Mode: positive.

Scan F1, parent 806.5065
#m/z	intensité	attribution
588.3546	1000	C37H47N3NaO2+
370.1480	486
589.4066	79
241.2124	74
Result: Ion C48H69N3NaO6+, likely [M+Na]+ of C48H69N3O6; structure open. Class: Benzene and substituted derivatives. This scan alone may not settle the call. RT 14.3 min.
Ranked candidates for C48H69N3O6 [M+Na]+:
Irganox 3114, CC(C)(C)c1cc(Cn2c(=O)n(Cc3cc(C(C)(C)C)c(O)c(C(C)(C)C)c3)c(=O)n(Cc3cc(C(C)(C)C)c(O)c(C(C)(C)C)c3)c2=O)cc(C(C)(C)C)c1O: 30%
other: 70%

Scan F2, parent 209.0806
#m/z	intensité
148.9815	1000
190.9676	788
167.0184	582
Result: Ion formula probably C11H13O4+. Much of the strong signal is not assigned to this ion. RT 14.4 min.

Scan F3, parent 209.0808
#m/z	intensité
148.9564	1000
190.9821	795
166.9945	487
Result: Ion formula probably C11H13O4+. This scan alone may not settle the call. Much of the strong signal is not assigned to this ion. RT 14.6 min.

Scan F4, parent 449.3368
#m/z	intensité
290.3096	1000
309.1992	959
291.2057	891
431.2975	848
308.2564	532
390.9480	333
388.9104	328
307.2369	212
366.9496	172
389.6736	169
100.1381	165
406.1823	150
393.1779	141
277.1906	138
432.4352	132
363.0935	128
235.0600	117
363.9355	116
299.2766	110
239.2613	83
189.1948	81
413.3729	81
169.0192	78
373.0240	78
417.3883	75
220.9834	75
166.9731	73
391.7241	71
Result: Ion formula probably C26H45N2O4+. This scan alone may not settle the call. Much of the strong signal is not assigned to this ion. RT 14.6 min.

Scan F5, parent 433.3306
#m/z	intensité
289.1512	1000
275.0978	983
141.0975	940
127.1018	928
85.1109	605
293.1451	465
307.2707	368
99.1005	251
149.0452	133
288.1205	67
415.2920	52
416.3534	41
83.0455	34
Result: Ion formula probably C27H45O4+. This scan alone may not settle the call. Much of the strong signal is not assigned to this ion. RT 14.2 min.

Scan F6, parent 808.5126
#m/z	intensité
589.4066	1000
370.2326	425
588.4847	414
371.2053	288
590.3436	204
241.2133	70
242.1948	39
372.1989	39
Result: Ion formula probably C48H69N3NaO6+. The selected precursor is its M+2 isotope peak. RT 14.2 min.

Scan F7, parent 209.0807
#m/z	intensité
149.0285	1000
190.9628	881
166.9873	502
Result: Ion formula probably C11H13O4+. This scan alone may not settle the call. Much of the strong signal is not assigned to this ion. RT 14.2 min.

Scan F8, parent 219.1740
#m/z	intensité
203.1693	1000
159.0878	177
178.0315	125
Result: Ion formula probably C15H23O+. This scan alone may not settle the call. Much of the strong signal is not assigned to this ion. RT 14.1 min.

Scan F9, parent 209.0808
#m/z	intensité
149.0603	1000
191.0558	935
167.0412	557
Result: Ion formula probably C11H13O4+. Much of the strong signal is not assigned to this ion. RT 14.8 min.

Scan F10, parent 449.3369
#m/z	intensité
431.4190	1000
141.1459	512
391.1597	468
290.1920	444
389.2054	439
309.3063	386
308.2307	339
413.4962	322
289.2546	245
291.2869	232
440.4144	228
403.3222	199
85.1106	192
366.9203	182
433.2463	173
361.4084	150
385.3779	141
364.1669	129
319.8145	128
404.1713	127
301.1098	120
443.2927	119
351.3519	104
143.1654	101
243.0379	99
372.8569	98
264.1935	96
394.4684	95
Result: Ion formula probably C26H45N2O4+. This scan alone may not settle the call. Much of the strong signal is not assigned to this ion. RT 14.1 min.

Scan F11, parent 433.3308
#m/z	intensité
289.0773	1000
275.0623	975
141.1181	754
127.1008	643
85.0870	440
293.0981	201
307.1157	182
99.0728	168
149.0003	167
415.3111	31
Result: Ion formula probably C27H45O4+. This scan alone may not settle the call. Much of the strong signal is not assigned to this ion. RT 14.7 min.

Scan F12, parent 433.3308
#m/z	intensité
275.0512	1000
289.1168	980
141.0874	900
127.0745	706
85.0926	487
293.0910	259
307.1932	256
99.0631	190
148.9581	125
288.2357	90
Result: Ion formula probably C27H45O4+. This scan alone may not settle the call. Much of the strong signal is not assigned to this ion. RT 14.5 min.

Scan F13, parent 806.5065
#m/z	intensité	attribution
806.5082	1000	C48H69N3NaO6+ (precursor)
370.1736	228	C18H25N3NaO4+
588.3408	157
152.0067	55	C3H3N3NaO3+
219.1743	48	C15H23O+
241.1563	43	C15H22NaO+
Result: [M+Na]+ of C48H69N3O6; a weak lead is CC(C)Cc1cc(Cn2c(=O)n(Cc3cc(CC(C)C)c(O)c(C(C)(C)C)c3)c(=O)n(Cc3cc(CC(C)C)c(O)c(C(C)(C)C)c3)c2=O)cc(C(C)(C)C)c1O or something close to it. Class: Benzene and substituted derivatives. RT 14.3 min.
Ranked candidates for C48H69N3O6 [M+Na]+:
Irganox 3114, CC(C)(C)c1cc(Cn2c(=O)n(Cc3cc(C(C)(C)C)c(O)c(C(C)(C)C)c3)c(=O)n(Cc3cc(C(C)(C)C)c(O)c(C(C)(C)C)c3)c2=O)cc(C(C)(C)C)c1O: 30%
CC(C)Cc1cc(Cn2c(=O)n(Cc3cc(CC(C)C)c(O)c(C(C)(C)C)c3)c(=O)n(Cc3cc(CC(C)C)c(O)c(C(C)(C)C)c3)c2=O)cc(C(C)(C)C)c1O: 3%
other: 67%

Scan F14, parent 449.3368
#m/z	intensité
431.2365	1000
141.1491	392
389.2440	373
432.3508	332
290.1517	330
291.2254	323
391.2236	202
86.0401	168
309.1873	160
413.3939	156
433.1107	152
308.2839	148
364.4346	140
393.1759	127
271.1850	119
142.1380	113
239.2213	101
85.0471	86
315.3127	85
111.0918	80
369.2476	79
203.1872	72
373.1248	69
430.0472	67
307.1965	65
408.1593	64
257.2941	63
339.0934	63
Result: Ion formula probably C26H45N2O4+. This scan alone may not settle the call. Much of the strong signal is not assigned to this ion. RT 14.3 min.

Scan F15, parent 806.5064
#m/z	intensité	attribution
588.3558	1000	C37H47N3NaO2+
370.1513	476	C21H21N3NaO2+
241.1529	82	C10H22N2NaO3+
Result: Ion C48H69N3NaO6+, likely [M+Na]+ of C48H69N3O6; structure open. Class: Benzene and substituted derivatives. This scan alone may not settle the call. RT 14.1 min.
Ranked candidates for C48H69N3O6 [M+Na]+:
Irganox 3114, CC(C)(C)c1cc(Cn2c(=O)n(Cc3cc(C(C)(C)C)c(O)c(C(C)(C)C)c3)c(=O)n(Cc3cc(C(C)(C)C)c(O)c(C(C)(C)C)c3)c2=O)cc(C(C)(C)C)c1O: 30%
other: 70%

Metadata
Instrument: LTQ Velos ETD
Method: LC-MS/MS lipidomics positive mode
Run type: pooled QC
Data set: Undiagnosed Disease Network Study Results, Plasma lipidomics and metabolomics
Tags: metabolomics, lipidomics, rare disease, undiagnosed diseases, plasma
